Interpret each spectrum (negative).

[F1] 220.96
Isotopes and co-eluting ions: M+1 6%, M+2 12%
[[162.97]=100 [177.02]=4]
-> Ion formula probably C8H5Cl2O3-. What was isolated is the M+2 isotope of that ion. Observed at 41.1 min. Collision energy 35.

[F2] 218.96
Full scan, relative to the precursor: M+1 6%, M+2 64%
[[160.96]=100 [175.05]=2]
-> Tentatively 2,4-Dichlorophenoxyacetic acid, O=C(O)COc1ccc(Cl)cc1Cl or a related isomer (C8H6Cl2O3, [M-H]-). Class: Benzene and substituted derivatives. Estimated probability 0.66. Observed at 41.1 min. Collision energy 35.
Chance of each structure for C8H6Cl2O3 [M-H]-: 2,4-Dichlorophenoxyacetic acid, O=C(O)COc1ccc(Cl)cc1Cl 33% | 3,4-dichlorophenoxyacetic acid, O=C(O)COc1ccc(Cl)c(Cl)c1 4% | other 63%

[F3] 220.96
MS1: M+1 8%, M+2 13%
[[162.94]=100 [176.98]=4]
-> Ion formula probably C8H5Cl2O3-. What was isolated is the M+2 isotope of that ion. Observed at 41.1 min. Collision energy 35.

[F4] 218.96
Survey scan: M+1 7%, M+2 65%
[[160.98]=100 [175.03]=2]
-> Ion formula probably C8H5Cl2O3-. Observed at 41.1 min. Collision energy 35.

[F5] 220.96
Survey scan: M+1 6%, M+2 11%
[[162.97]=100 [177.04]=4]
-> Ion formula probably C8H5Cl2O3-. What was isolated is the M+2 isotope of that ion. Observed at 41.1 min. Collision energy 35.

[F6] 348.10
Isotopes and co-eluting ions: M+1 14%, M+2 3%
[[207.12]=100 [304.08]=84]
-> Ion formula probably C16H18N3O4S-. This scan alone may not settle the call. Observed at 41.2 min. Collision energy 35.

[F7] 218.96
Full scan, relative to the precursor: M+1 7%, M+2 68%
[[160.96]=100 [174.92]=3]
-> Tentatively 2,4-Dichlorophenoxyacetic acid, O=C(O)COc1ccc(Cl)cc1Cl (C8H6Cl2O3, [M-H]-). Class: Benzene and substituted derivatives. Estimated probability 0.53. Observed at 41.2 min. Collision energy 35.
Chance of each structure for C8H6Cl2O3 [M-H]-: 2,4-Dichlorophenoxyacetic acid, O=C(O)COc1ccc(Cl)cc1Cl 53% | 3,4-dichlorophenoxyacetic acid, O=C(O)COc1ccc(Cl)c(Cl)c1 4% | other 43%

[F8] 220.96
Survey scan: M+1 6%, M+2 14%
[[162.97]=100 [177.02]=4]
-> Tentatively 2,4-Dichlorophenoxyacetic acid, O=C(O)COc1ccc(Cl)cc1Cl or a related isomer (C8H6Cl2O3, [M-H]-). What was isolated is the M+2 isotope of that ion. Estimated probability 0.61. Observed at 41.2 min. Collision energy 35.

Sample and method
Listed for the study as a whole: Jatropha curcas, blank sample
Mass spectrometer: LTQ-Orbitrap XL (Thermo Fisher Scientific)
Sample: tissue: fruit; dev stage: stage 4; isolate: KDRI2022_SE15_JC0004
Data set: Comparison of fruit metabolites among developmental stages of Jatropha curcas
